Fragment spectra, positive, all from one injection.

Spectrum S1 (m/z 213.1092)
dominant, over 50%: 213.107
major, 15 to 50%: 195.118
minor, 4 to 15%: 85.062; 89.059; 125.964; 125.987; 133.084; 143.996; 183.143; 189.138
By mass alone: 89.059 C4H9O2+. Commonly read as 89.059 (polyethylene glycol unit), though other structures fit. Eluted at 3.4 min.

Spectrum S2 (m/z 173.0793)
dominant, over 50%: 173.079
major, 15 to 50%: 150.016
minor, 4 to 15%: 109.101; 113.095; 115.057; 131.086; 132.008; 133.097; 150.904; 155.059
No annotation. Eluted at 3.6 min.

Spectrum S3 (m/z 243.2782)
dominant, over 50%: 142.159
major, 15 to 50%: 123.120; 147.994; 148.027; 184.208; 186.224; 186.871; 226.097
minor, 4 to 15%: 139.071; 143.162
By mass alone: 142.159 C9H20N+. Eluted at 4.7 min.

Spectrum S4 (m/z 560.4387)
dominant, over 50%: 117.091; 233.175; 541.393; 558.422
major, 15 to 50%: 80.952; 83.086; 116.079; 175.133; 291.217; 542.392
By mass alone: 117.091 C6H13O2+, 83.086 C6H11+. Eluted at 4.9 min.

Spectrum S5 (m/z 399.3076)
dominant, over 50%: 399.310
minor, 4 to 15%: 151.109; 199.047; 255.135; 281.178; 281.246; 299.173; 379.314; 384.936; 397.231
Ion formula C21H44NaO5+; adduct and structure open. Another ion of the same compound would help confirm this. Eluted at 6.8 min.

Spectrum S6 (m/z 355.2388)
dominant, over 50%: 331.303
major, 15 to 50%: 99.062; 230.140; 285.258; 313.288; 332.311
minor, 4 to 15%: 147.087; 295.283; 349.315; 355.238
Unknown. Eluted at 7.9 min.

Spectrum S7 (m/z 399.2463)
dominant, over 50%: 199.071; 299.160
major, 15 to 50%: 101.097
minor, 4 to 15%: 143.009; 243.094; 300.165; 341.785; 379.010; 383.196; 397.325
By mass alone: 101.097 C6H13O+. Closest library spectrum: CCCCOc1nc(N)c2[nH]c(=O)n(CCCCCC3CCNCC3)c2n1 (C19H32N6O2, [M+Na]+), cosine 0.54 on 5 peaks; too weak to name it. Eluted at 8.2 min.

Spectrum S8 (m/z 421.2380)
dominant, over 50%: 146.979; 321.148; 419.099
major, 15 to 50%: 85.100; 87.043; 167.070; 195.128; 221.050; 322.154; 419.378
By mass alone: 87.043 C4H7O2+. Eluted at 8.2 min.

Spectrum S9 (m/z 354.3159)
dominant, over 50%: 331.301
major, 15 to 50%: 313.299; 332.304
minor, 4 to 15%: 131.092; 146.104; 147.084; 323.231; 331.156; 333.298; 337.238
No confident match or formula. Eluted at 8.3 min.

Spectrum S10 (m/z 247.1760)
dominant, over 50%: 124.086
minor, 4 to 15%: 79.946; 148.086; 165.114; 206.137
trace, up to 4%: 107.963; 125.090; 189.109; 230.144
Formula candidates: C10H23N4O3+ (score 0.32, explains 69%). Eluted at 8.4 min.

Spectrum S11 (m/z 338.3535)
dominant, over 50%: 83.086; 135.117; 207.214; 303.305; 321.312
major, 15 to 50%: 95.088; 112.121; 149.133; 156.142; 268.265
By mass alone: 135.117 C10H15+, 83.086 C6H11+. Eluted at 8.5 min.

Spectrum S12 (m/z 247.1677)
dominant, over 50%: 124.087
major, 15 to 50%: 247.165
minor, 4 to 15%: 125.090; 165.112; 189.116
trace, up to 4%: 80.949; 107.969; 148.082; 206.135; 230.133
Best ion formula, uncertain: C12H19N6+. A better scan would help confirm this. Confidence 0.73. Eluted at 8.9 min.
Peak formulas, by exact mass: m/z 124.087 C6H10N3+; m/z 247.165 C12H19N6+ (precursor)

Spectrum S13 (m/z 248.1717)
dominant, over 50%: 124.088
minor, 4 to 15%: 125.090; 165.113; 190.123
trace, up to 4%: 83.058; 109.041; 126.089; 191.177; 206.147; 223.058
Best ion formula, uncertain: C16H23O2+. The selected precursor is its M+1 isotope peak. Confidence 0.70. Eluted at 9.0 min.

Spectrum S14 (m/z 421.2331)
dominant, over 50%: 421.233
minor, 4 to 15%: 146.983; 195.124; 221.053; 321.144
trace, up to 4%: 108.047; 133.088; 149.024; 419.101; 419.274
[M+Na]+ of C18H39O7P; best candidate, uncertain: Tri(butoxyethyl)phosphate, CCCCOCCOP(=O)(OCCOCCCC)OCCOCCCC. Eluted at 9.3 min.

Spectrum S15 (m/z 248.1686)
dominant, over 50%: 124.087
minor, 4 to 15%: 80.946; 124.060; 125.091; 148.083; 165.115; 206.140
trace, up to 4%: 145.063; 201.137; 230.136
Best ion formula, uncertain: C12H19N6+. The selected precursor is its M+1 isotope peak. Confidence 0.85. Eluted at 9.4 min.

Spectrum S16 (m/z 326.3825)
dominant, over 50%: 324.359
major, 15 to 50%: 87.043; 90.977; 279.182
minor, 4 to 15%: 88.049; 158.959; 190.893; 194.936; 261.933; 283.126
By mass alone: 87.043 C4H7O2+. Eluted at 9.7 min.

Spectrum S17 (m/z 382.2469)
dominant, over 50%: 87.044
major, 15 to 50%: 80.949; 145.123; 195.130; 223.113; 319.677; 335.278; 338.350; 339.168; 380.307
By mass alone: 145.123 C8H17O2+, 87.044 C4H7O2+. Eluted at 10.4 min.

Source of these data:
MS platform: maXis
Study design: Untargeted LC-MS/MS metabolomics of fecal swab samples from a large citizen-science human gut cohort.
Run type: blank
Project: AmericanGut3K dataset
Accession: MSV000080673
